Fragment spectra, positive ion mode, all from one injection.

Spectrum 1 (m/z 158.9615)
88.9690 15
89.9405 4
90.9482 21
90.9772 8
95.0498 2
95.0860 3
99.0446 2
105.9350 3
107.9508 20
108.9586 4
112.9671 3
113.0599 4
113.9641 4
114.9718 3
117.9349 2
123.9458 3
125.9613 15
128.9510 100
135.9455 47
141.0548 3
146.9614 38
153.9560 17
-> Likely inorganic or metal-containing ion. (p = 0.80). Elutes at 30 s.

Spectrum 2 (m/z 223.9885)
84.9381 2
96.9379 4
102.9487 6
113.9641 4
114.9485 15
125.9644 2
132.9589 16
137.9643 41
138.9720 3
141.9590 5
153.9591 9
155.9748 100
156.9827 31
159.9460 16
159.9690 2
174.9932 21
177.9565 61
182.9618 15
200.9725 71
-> Likely inorganic or metal-containing ion. (p = 0.80). Elutes at 31 s.

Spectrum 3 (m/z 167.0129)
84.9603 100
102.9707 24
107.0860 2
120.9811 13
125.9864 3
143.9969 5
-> Likely inorganic or metal-containing ion. (p = 0.80). Elutes at 33 s.

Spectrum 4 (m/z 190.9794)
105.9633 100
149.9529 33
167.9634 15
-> Likely inorganic or metal-containing ion. (p = 0.80). Elutes at 35 s.

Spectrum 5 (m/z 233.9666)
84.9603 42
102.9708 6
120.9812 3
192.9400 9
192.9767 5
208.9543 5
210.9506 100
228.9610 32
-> Likely inorganic or metal-containing ion. (p = 0.80). Elutes at 35 s.

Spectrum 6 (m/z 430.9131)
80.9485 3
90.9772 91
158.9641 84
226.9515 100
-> Likely salt cluster ion: C6H6O12Na7+. (p = 0.84). Elutes at 36 s.

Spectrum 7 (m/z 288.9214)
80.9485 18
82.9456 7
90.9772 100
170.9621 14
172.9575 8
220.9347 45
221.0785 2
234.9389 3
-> Likely inorganic or metal-containing ion. (p = 0.80). Elutes at 36 s.

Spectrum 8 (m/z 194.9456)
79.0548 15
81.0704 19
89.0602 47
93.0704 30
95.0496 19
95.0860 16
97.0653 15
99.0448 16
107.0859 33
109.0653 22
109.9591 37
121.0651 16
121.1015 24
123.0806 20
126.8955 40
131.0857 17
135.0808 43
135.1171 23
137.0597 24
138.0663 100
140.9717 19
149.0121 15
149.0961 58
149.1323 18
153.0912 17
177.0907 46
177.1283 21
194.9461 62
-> Likely inorganic or metal-containing ion. A better scan would help confirm this. (p = 0.78). Elutes at 39 s.

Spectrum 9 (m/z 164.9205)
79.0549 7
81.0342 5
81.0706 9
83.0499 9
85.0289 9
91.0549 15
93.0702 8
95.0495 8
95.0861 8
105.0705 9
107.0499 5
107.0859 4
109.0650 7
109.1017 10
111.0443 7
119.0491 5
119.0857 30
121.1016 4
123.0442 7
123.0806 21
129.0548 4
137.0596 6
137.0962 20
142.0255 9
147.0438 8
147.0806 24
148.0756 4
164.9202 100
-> No confident formula. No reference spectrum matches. Elutes at 40 s.

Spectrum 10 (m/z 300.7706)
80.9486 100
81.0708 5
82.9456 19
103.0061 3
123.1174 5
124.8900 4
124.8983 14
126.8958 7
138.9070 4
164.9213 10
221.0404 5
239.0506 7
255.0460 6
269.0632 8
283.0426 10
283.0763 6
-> Likely inorganic or metal-containing ion. (p = 0.80). Elutes at 40 s.

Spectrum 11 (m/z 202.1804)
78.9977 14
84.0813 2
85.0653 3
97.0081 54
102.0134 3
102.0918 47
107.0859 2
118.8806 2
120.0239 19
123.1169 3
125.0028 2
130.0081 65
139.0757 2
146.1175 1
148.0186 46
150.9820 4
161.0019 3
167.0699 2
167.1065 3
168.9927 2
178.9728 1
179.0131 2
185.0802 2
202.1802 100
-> The ion is C11H24NO2+. Much of the strong signal is not assigned to this ion. Elutes at 42 s.

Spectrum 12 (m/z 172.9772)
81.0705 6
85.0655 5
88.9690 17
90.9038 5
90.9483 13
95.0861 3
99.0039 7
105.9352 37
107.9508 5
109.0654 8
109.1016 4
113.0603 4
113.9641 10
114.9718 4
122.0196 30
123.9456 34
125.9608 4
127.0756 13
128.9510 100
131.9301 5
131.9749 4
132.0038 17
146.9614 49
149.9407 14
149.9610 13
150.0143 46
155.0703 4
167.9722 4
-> Likely inorganic or metal-containing ion. (p = 0.80). Elutes at 48 s.

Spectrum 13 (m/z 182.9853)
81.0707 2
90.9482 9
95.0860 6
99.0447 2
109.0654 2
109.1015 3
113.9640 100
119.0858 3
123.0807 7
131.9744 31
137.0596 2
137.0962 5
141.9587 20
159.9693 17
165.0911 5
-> Likely iron adduct ion: FeC5H7N2O2+. A better scan would help confirm this. (p = 0.92). Elutes at 49 s.

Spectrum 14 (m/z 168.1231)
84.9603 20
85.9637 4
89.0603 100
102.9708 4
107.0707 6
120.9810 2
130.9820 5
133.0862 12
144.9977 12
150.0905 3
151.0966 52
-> [M+NH4]+ of C6H14O4, probably Triethylene glycol, OCCOCCOCCO. (p = 0.81). Elutes at 53 s.
Chance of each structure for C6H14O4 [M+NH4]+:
  Triethylene glycol, OCCOCCOCCO, p=0.81
  other, p=0.19
Annotated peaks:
  m/z 89.0603 C4H9O2+ (*CCOCCO)
  m/z 107.0707 C4H11O3+ (*OCCOCCO)
  m/z 133.0862 C6H13O3+ (loss of H2O + NH3)
  m/z 151.0966 C6H15O4+ (loss of NH3)

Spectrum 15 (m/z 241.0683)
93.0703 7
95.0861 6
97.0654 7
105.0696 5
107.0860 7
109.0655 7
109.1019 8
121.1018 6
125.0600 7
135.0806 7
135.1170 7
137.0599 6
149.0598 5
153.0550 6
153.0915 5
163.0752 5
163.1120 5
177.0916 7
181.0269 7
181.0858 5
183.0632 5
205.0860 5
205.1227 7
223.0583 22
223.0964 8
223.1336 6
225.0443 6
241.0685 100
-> Tentative composition C9H14NaO6+. (p = 0.84). Elutes at 54 s.
Annotated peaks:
  m/z 93.0703 C7H9+
  m/z 95.0861 C7H11+
  m/z 97.0654 C6H9O+
  m/z 105.0696 C8H9+
  m/z 109.0655 C7H9O+
  m/z 125.0600 C7H9O2+
  m/z 137.0599 C8H9O2+
  m/z 149.0598 C9H9O2+ (loss of H5NaO4)
  m/z 153.0550 C8H9O3+ (loss of CH5NaO3)
  m/z 183.0632 C7H12NaO4+ (loss of C2H2O2)
  m/z 223.0583 C9H12NaO5+ (loss of H2O)
  m/z 241.0685 C9H14NaO6+ (precursor)

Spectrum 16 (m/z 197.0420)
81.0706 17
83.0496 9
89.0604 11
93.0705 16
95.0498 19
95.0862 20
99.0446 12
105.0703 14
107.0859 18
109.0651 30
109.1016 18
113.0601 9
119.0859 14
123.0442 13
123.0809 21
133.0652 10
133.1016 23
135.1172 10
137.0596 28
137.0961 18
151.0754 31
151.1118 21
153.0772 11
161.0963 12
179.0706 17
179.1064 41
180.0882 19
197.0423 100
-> Tentative composition C7H10NaO5+. Much of the strong signal is not assigned to this ion. Elutes at 75 s.

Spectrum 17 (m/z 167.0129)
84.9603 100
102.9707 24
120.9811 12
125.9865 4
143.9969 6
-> Likely inorganic or metal-containing ion. (p = 0.80). Elutes at 75 s.

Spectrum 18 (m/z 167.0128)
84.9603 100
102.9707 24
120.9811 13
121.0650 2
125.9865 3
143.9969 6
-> Likely inorganic or metal-containing ion. (p = 0.80). Elutes at 112 s.

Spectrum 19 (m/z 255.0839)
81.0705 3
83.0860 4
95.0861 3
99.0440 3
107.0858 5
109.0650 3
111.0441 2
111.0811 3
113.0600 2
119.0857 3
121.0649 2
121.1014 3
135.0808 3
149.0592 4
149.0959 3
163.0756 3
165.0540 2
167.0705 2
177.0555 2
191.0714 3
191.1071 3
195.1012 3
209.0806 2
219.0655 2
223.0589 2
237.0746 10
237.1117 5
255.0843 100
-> Tentative composition C10H16NaO6+. (p = 0.82). Elutes at 126 s.
Annotated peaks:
  m/z 81.0705 C6H9+
  m/z 83.0860 C6H11+
  m/z 95.0861 C7H11+
  m/z 99.0440 C5H7O2+
  m/z 107.0858 C8H11+
  m/z 109.0650 C7H9O+
  m/z 111.0441 C6H7O2+
  m/z 111.0811 C7H11O+
  m/z 113.0600 C6H9O2+
  m/z 119.0857 C9H11+
  m/z 121.0649 C8H9O+
  m/z 135.0808 C9H11O+
  m/z 163.0756 C10H11O2+ (loss of H5NaO4)
  m/z 167.0705 C9H11O3+ (loss of CH5NaO3)
  m/z 177.0555 C10H9O3+ (loss of H7NaO3)
  m/z 223.0589 C9H12NaO5+ (loss of CH4O)
  m/z 237.0746 C10H14NaO5+ (loss of H2O)
  m/z 255.0843 C10H16NaO6+ (precursor)

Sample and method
Organism listed for the study: Lingulodinium
Mass spectrometer: Q Exactive
Method: positive mode
Material: sea spray aerosol (PPL extracted)
Setting: coastal pier, red tide bloom
Data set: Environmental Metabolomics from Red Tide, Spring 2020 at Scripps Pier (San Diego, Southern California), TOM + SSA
